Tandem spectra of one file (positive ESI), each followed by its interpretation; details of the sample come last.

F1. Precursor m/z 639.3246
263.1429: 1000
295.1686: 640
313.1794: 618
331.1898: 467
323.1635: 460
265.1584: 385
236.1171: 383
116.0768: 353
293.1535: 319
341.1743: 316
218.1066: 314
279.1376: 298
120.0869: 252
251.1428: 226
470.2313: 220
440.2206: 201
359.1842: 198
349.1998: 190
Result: Best ion formula, uncertain: C30H47N4O11+. Retention 3.6 min.
Possible structures for C30H46N4O11 [M+H]+ (probability): CC(C)CC(NC(=O)C(NCC(=O)C(O)C(O)C(O)CO)C(C)O)C(=O)NC(Cc1ccccc1)C(=O)N1CCCC1C(=O)O (in silico) (0.14); not listed (0.86)

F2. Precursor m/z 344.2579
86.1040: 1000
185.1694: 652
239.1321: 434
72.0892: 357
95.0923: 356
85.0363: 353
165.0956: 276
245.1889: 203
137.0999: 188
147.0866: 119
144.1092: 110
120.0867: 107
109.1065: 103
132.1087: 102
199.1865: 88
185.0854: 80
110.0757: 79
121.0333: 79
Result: Best ion formula, uncertain: C17H34N3O4+. This scan alone may not settle the call. Much of the strong signal is not assigned to this ion. Retention 3.5 min.

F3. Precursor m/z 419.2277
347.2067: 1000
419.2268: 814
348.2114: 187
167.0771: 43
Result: Ranked ion formulas (unconfirmed): C22H29F2N4O2+ (score 0.75, explains 77%). The first would be C22H28F2N4O2 as [M+H]+. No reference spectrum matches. Retention 4.0 min.

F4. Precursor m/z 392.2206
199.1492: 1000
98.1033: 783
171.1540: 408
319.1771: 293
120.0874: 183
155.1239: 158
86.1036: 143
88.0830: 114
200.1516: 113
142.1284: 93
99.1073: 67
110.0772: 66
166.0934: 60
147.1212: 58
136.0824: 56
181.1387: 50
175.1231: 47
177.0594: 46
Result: Best ion formula, uncertain: C20H30N3O5+. This scan alone may not settle the call. Retention 3.5 min.

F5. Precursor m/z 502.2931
236.1326: 1000
502.2932: 403 "C27H40N3O6+ precursor"
137.0655: 207
307.2066: 183 "C22H27O+"
237.1356: 163
235.1485: 157 "C18H19+"
306.2214: 147
324.2314: 113
485.2677: 89 "C27H37N2O6+ (NH3 lost)"
250.1472: 80
253.1595: 65 "C18H21O+"
179.0751: 45
72.0891: 41
Result: Best ion formula, uncertain: C27H40N3O6+. Retention 3.5 min.
Possible structures for C27H39N3O6 [M+H]+ (probability): COc1cc(CCC(=O)NCCCN(CCCCN)C(=O)CCc2ccc(O)c(OC)c2)ccc1O (in silico) (0.09); COc1cc(CCC(=O)NCCCCNCCCNC(=O)CCc2ccc(O)c(OC)c2)ccc1O (in silico) (0.04); not listed (0.87)

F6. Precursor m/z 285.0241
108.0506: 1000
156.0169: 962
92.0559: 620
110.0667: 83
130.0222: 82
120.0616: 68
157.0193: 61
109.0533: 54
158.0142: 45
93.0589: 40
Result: Best ion formula, uncertain: C10H10ClN4O2S+. This scan alone may not settle the call. Much of the strong signal is not assigned to this ion. Retention 3.4 min.

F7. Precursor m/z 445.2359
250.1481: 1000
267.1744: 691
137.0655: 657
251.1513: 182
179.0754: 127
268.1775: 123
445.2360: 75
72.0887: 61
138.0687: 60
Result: [M+H]+ of C24H32N2O6; best candidate, uncertain: JBIR-94, COc1cc(CCC(=O)NCCCCNC(=O)CCc2ccc(O)c(OC)c2)ccc1O. Likely class: Phenols. Retention 3.9 min.
Possible structures for C24H32N2O6 [M+H]+ (probability): JBIR-94, COc1cc(CCC(=O)NCCCCNC(=O)CCc2ccc(O)c(OC)c2)ccc1O (0.67); not listed (0.33)

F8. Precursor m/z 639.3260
263.1429: 1000
295.1688: 628
323.1631: 482
313.1782: 458 "C15H25N2O5+"
293.1534: 412
265.1580: 408
116.0764: 352
440.2212: 328
331.1901: 307
279.1381: 298
341.1728: 292 "C16H25N2O6+"
120.0868: 284
470.2301: 238
359.1838: 184 "C16H27N2O7+"
264.1464: 166
621.3154: 148 "C30H45N4O10+ (H2O lost)"
200.0959: 146
555.2866: 140
Result: Best ion formula, uncertain: C30H47N4O11+. Retention 3.6 min.
Possible structures for C30H46N4O11 [M+H]+ (probability): CC(C)CC(NC(=O)C(NCC(=O)C(O)C(O)C(O)CO)C(C)O)C(=O)NC(Cc1ccccc1)C(=O)N1CCCC1C(=O)O (in silico) (0.14); not listed (0.86)

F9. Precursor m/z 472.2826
206.1224: 1000
236.1324: 970
472.2831: 672 "C26H38N3O5+ precursor"
137.0655: 233
235.1484: 188 "C18H19+"
455.2571: 184 "C26H35N2O5+ (NH3 lost)"
277.1953: 181
307.2061: 173
205.1382: 171
237.1357: 170
207.1255: 158
306.2216: 150
276.2109: 134
294.2216: 129
324.2313: 109
107.0556: 96
72.0888: 91
250.1478: 73
Result: Best ion formula, uncertain: C26H38N3O5+. Retention 3.5 min.
Possible structures for C26H37N3O5 [M+H]+ (probability): COc1cc(CCC(=O)NCCCN(CCCCN)C(=O)CCc2ccc(O)cc2)ccc1O (in silico) (0.07); COc1cc(CCC(=O)NCCCCNCCCNC(=O)CCc2ccc(O)cc2)ccc1O (in silico) (0.03); not listed (0.90)

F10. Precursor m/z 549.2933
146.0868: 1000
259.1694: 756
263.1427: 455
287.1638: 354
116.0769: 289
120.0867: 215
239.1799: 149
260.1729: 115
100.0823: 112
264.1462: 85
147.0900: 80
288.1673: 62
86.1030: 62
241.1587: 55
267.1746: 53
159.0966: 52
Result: Best ion formula, uncertain: C27H41N4O8+. Retention 3.8 min.

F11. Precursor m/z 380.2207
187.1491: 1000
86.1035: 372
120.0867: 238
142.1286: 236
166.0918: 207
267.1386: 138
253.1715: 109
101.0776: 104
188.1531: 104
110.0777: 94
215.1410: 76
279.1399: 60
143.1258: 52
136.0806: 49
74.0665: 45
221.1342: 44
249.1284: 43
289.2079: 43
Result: Ion C19H30N3O5+, likely [M+H]+ of C19H29N3O5; structure open. Retention 3.5 min.

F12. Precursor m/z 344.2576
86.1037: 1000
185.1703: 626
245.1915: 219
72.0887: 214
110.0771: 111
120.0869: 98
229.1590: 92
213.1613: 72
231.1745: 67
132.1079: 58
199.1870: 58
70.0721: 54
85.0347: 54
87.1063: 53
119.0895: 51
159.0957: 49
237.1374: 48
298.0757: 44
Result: Ion C17H34N3O4+, likely [M+H]+ of C17H33N3O4; structure open. Much of the strong signal is not assigned to this ion. Retention 3.5 min.

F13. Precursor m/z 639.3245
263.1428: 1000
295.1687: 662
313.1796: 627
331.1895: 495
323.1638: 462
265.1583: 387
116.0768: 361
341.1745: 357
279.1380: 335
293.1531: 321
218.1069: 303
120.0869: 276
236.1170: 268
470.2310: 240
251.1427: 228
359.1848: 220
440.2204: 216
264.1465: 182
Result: Best ion formula, uncertain: C30H47N4O11+. Retention 3.6 min.
Possible structures for C30H46N4O11 [M+H]+ (probability): CC(C)CC(NC(=O)C(NCC(=O)C(O)C(O)C(O)CO)C(C)O)C(=O)NC(Cc1ccccc1)C(=O)N1CCCC1C(=O)O (in silico) (0.14); not listed (0.86)

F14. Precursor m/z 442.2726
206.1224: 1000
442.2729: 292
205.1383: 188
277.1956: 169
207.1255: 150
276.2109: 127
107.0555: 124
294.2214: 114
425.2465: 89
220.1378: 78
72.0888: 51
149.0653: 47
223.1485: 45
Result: Best ion formula, uncertain: C25H36N3O4+. This scan alone may not settle the call. Much of the strong signal is not assigned to this ion. Retention 3.4 min.

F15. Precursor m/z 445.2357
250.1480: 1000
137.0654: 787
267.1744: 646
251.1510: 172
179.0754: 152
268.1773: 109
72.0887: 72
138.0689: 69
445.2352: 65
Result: [M+H]+ of C24H32N2O6; best candidate, uncertain: JBIR-94, COc1cc(CCC(=O)NCCCCNC(=O)CCc2ccc(O)c(OC)c2)ccc1O. Likely class: Phenols. Retention 4.0 min.
Possible structures for C24H32N2O6 [M+H]+ (probability): JBIR-94, COc1cc(CCC(=O)NCCCCNC(=O)CCc2ccc(O)c(OC)c2)ccc1O (0.67); not listed (0.33)

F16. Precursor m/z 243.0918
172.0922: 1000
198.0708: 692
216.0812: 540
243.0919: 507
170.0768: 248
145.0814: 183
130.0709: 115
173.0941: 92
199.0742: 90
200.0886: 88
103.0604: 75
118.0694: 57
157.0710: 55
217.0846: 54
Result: Neutral losses: HCN to 216.0812, CH3NO to 198.0708. Ranked ion formulas (unconfirmed): C9H15N4O2S+ (score 0.22, explains 64%). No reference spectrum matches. Retention 3.8 min.

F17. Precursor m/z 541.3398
541.3398: 1000 "C30H45N4O5+ precursor"
191.0750: 700
377.2574: 302 "C20H33N4O3+"
129.1449: 142
248.1333: 130
464.2536: 111 "C27H34N3O4+ (C3H11NO lost)"
112.1178: 107
192.0785: 103
378.2605: 101
295.1667: 82 "C15H23N2O4+"
303.1737: 81
136.0818: 79
265.1577: 78 "C14H21N2O3+"
362.2473: 77
319.2059: 71
151.0806: 66
279.1741: 63
360.2336: 55
Result: Ion C30H45N4O5+, likely [M+H]+ of C30H44N4O5; structure open. Retention 3.3 min.

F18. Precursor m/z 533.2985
245.1535: 1000
263.1429: 844
225.1645: 663 "C17H21+"
116.0772: 633
132.0714: 621
120.0868: 588
253.1582: 469
273.1483: 377
243.1746: 211
86.1037: 181
112.0821: 173
264.1461: 121
130.0924: 115
246.1556: 112
531.2461: 111
157.1146: 110
226.1669: 110
271.1685: 77
Result: Best ion formula, uncertain: C27H41N4O7+. Retention 3.7 min.

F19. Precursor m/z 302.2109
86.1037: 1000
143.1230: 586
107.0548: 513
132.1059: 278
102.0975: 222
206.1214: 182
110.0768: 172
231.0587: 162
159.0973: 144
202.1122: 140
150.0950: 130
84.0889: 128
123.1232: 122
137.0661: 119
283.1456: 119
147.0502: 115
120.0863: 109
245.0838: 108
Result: Best ion formula, uncertain: C14H28N3O4+. This scan alone may not settle the call. Much of the strong signal is not assigned to this ion. Retention 3.4 min.

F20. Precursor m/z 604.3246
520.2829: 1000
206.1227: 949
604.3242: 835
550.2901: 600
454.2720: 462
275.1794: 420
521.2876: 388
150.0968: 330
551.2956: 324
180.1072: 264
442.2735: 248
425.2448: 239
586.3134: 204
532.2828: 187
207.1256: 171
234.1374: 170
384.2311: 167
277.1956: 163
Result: Neutral losses: H2O to 586.3134, 3 H2O to 550.2901, C6H10O5 to 442.2735. Ranked ion formulas (unconfirmed): C35H46N3O4S+ (score 0.12, explains 100%). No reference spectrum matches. Retention 3.4 min.

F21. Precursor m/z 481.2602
481.2609: 1000 "C21H41N2O8S+ precursor"
356.2464: 855 "C19H34NO5+"
479.2839: 479
120.0869: 418
126.0285: 410
156.0812: 352 "C11H10N+"
225.1638: 345 "C17H21+"
137.0647: 336 "C5H13O2S+"
187.1472: 308
85.0355: 280
231.1618: 248 "C12H23O4+"
357.2492: 242
110.0778: 227
148.0811: 219 "C6H14NOS+"
188.1518: 212
86.1041: 208
181.1386: 193
436.2859: 177
Result: Ion C21H41N2O8S+, likely [M+H]+ of C21H40N2O8S; structure open. Likely class: Fatty Acyls. This scan alone may not settle the call. Retention 3.9 min.
Possible structures for C21H40N2O8S [M+H]+ (probability): C[N+](C)(C)CC(CC(=O)[O-])OC(=O)CCCCCCCCCCC(=O)NCCS(=O)(=O)O (in silico) (0.18); not listed (0.82)

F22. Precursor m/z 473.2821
229.1588: 1000
187.1491: 657 "C14H19+"
120.0868: 584
206.1214: 426 "C9H20NO2S+"
217.1412: 346
165.1076: 333 "C6H17N2OS+"
86.1039: 322
215.1417: 316 "C10H19N2O3+"
236.1327: 301 "C10H22NO3S+"
159.0977: 260
201.1301: 245
263.1428: 240
172.1211: 219
455.2557: 198
70.0715: 183
116.0762: 180
229.1247: 169 "C15H17O2+"
471.2608: 147
Result: Ion C22H41N4O5S+, likely [M+H]+ of C22H40N4O5S; structure open. This scan alone may not settle the call. Retention 3.8 min.

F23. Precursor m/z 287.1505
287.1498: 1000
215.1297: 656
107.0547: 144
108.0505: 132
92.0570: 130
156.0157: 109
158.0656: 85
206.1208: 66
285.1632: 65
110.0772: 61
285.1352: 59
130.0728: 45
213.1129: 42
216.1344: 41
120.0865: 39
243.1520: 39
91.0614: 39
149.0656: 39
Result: Best ion formula, uncertain: C12H24NaO6+. This scan alone may not settle the call. Retention 3.5 min.

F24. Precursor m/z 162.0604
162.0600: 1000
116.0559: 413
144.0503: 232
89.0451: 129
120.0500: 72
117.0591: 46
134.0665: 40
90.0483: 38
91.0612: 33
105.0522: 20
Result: Best ion formula, uncertain: C6H12NO2S+. This scan alone may not settle the call. Retention 3.3 min.

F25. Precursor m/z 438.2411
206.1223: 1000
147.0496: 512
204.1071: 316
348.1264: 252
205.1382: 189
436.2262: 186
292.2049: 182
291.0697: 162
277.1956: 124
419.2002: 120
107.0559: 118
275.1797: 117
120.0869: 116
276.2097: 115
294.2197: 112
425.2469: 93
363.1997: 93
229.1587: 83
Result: Best ion formula, uncertain: C25H32N3O4+. Much of the strong signal is not assigned to this ion. Retention 3.6 min.

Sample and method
Source: Mus musculus
Mass spectrometer: impact
Material: feces
Treatment: Trypanosoma cruzi infection (CL+Luc)
Infection phase: post
Method: LC-MS C18 positive ESI, maXis Impact
Latitude and longitude as deposited: 32.84 N, 117.26 W
Time: day 10 post-infection
Health: Chagas disease (infected)
Extract: 50% methanol
